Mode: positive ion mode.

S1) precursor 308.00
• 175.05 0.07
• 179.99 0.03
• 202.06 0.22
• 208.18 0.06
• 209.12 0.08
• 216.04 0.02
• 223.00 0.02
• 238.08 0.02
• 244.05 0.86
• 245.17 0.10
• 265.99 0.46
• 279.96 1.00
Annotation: Likely inorganic or metal-containing ion. A better scan would help confirm this. RT = 55.8 min Energy setting: 35.

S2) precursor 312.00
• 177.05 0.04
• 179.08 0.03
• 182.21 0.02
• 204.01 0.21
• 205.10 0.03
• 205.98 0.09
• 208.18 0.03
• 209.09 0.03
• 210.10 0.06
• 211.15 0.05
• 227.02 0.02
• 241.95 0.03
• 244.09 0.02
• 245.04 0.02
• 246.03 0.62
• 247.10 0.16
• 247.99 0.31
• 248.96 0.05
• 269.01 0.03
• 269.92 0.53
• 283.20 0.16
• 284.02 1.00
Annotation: Likely inorganic or metal-containing ion. A better scan would help confirm this. RT = 55.8 min Energy setting: 35.

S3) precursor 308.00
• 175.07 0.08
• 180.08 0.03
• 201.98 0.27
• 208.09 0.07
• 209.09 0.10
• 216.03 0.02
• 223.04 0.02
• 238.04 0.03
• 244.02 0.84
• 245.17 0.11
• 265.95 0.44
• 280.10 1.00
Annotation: Likely inorganic or metal-containing ion. A better scan would help confirm this. RT = 55.9 min Energy setting: 35.

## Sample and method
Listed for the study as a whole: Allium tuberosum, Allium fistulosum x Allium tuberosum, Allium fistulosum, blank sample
Acquired on: LTQ-FT (Thermo Fisher Scientific)
Sample metadata: organism: Allium fistulosum; tissue: leaf; cultivar: Nissatonegi
Data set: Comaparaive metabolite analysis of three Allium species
